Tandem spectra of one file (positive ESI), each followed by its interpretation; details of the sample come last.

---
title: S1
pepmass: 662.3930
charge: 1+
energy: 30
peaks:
  114.1281: 50  # C7H16N+
  148.1126: 100  # C10H14N+
  149.1160: 6
  346.2139: 5  # C19H28N3O3+
Call: Tentatively CCC(C)C1NC(=O)C2C(CCN2C(=O)C(CC(C)C)NC(=O)C(Cc2ccccc2)N(C)C)Oc2ccc(c(OC)c2)C=CNC1=O or a related isomer (C37H51N5O6, [M+H]+). Class: Carboxylic acids and derivatives. Confidence 0.52. RT 5.0 min.

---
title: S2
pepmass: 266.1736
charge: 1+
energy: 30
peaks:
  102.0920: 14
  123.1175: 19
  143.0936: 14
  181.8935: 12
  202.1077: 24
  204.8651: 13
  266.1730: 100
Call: The ion is C13H25NNaO3+. This ion alone may not settle the call. RT 5.0 min.

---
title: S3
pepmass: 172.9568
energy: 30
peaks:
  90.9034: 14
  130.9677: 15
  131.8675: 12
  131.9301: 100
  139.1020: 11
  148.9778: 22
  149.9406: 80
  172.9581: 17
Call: Reads as inorganic or metal-containing ion. Confidence 0.80. The spectrum may be mixed. RT 4.9 min.

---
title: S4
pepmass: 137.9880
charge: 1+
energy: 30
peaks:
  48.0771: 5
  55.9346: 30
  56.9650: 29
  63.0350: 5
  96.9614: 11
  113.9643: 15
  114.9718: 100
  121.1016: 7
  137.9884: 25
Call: Reads as inorganic or metal-containing ion. Confidence 0.80. RT 4.9 min.

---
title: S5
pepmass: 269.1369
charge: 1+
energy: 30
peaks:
  54.9330: 1
  57.0701: 2  # C4H9+
  81.0702: 1  # C6H9+
  95.0859: 1  # C7H11+
  123.1171: 2  # C9H15+
  136.0627: 2
  197.1153: 15  # C9H18NaO3+ loss of C3H4O2
  197.1378: 1
  198.1195: 1
  202.1076: 1
  251.1271: 1  # C12H20NaO4+ loss of H2O
  269.1369: 100  # C12H22NaO5+ precursor
Call: Tentative composition C12H22NaO5+. Confidence 0.61. RT 4.9 min.

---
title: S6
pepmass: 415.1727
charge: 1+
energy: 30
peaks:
  148.0927: 14
  154.0507: 31  # C7H8NO3+
  168.0663: 100  # C8H10NO3+
  194.0452: 46  # C9H8NO4+
  208.0615: 24  # C10H10NO4+
  240.0887: 25
  306.6696: 15
Call: Tentative composition C18H27N2O9+. This ion alone may not settle the call. Confidence 0.75. RT 4.9 min.

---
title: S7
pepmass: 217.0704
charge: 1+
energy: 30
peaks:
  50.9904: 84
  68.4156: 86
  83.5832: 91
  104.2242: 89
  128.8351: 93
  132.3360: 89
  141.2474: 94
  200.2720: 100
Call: The ion is C8H10N4NaO2+. This ion alone may not settle the call. Much of the strong signal is not assigned to this ion. RT 4.9 min.

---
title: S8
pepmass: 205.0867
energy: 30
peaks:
  69.8208: 19
  75.8082: 19
  149.0238: 100  # C8H5O3+ loss of C4H8
Call: The ion is C12H13O3+. A better scan would help confirm this. Confidence 0.98. RT 4.9 min.
Structure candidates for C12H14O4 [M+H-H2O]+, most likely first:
  Monobutyl phthalate, CCCCOC(=O)c1ccccc1C(=O)O: 0.13
  not listed: 0.87

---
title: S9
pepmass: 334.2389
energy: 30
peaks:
  60.9228: 7
  62.0609: 7  # C2H8NO+
  66.9741: 7
  81.0697: 10  # C6H9+
  102.0917: 16  # C5H12NO+
  116.0711: 17  # C5H10NO2+
  123.1172: 23  # C9H15+
  143.0947: 10
  202.1084: 27
  219.1755: 100  # C15H23O+
  220.1792: 10
Call: Likely formula C20H31NO3 ([M+H]+, ion C20H32NO3+). Confidence 0.89. The spectrum may be mixed. RT 4.9 min.
Structure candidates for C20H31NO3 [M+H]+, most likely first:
  CC(C)(C)c1cc(CN2CCCC2C(=O)O)cc(C(C)(C)C)c1O (in silico): 0.17
  CC(C)(C)c1cc(CN2CCCC2C(=O)O)c(O)c(C(C)(C)C)c1: 0.04
  not listed: 0.79

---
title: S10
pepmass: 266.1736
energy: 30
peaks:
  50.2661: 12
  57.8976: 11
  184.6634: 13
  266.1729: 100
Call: The ion is C13H25NNaO3+. This ion alone may not settle the call. RT 4.9 min.

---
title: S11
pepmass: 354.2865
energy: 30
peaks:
  59.0494: 29  # C3H7O+
  103.0756: 100  # C5H11O2+
  135.9098: 21
  308.9012: 46
  348.0744: 21
Call: Tentative composition C17H40NO6+. Class: Organooxygen compounds. A better scan would help confirm this. Confidence 0.73. RT 4.9 min.
Structure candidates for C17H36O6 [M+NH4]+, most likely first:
  CCCCOCCOCCOCOCCOCCOCCCC: 0.13
  CCCCCCOCCOCCOCCOCCOCCOC: 0.04
  not listed: 0.83

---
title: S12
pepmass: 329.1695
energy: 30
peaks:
  61.0334: 4
  72.0811: 100  # C4H10N+
  91.0545: 10  # C7H7+
  284.1117: 11  # C17H18NOS+ loss of C2H7N
Call: Likely formula C19H24N2OS ([M+H]+, ion C19H25N2OS+). Confidence 0.86. RT 4.9 min.

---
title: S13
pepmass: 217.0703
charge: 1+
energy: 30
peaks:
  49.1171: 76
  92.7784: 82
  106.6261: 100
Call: The ion is C8H10N4NaO2+. This ion alone may not settle the call. RT 5.0 min.

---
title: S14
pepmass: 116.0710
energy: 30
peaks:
  60.0447: 10  # C2H6NO+ loss of C3H4O
  65.3625: 6
  70.0654: 100  # C4H8N+ pyrrolinium (proline/pyrrolidine immonium)
  116.0707: 43  # C5H10NO2+ precursor
Call: C5H9NO2, seen as [M+H]+; assigned to Proline, O=C(O)C1CCCN1. Class: Carboxylic acids and derivatives. Confidence 0.92. RT 4.9 min.
Structure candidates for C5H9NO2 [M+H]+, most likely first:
  Proline, O=C(O)C1CCCN1: 0.92
  not listed: 0.08

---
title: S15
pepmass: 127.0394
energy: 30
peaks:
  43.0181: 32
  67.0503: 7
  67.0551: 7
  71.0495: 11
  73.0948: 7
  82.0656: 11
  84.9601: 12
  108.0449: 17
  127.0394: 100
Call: The ion is C6H7O3+. RT 4.9 min.

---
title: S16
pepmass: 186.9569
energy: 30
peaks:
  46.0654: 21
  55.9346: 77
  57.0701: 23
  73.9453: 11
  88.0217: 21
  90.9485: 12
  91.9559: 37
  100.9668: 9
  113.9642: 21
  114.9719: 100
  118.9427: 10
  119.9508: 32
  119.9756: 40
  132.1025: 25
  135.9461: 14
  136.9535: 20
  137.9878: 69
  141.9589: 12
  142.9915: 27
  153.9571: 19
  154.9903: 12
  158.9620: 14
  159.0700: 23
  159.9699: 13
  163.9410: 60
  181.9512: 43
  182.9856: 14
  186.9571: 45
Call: Reads as inorganic or metal-containing ion. Confidence 0.80. RT 5.0 min.

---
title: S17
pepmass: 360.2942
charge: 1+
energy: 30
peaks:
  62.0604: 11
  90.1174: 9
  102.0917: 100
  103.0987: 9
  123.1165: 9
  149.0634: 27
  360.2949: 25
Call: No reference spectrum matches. Candidate ion formulas, none certain: C20H42NO2S+ (score 0.21, explains 67%). By mass alone: 102.0917 C5H12NO+, 62.0604 C2H8NO+. RT 4.9 min.

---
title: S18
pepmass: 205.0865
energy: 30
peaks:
  113.9643: 21
  147.9187: 15
  149.0237: 100  # C8H5O3+ loss of C4H8
  169.1548: 16
  175.1760: 16
  193.9052: 18
Call: Tentative composition C12H13O3+. Confidence 0.88. RT 4.9 min.

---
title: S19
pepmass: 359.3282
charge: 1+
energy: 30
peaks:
  240.2330: 100  # C15H30NO+
  241.2373: 9
Call: Tentative composition C20H43N2O3+. Confidence 0.61. RT 5.0 min.

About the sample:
Source: Acinetobacter johnsonii
Acquired on: Thermo Orbitrap Exploris 120
Material: sterilized milk culture
Group: psychrophile
Method: positive ion mode
Strain: isolate F22
Treatment: psychrophilic isolate inoculated, 6.5 C for 10 days
This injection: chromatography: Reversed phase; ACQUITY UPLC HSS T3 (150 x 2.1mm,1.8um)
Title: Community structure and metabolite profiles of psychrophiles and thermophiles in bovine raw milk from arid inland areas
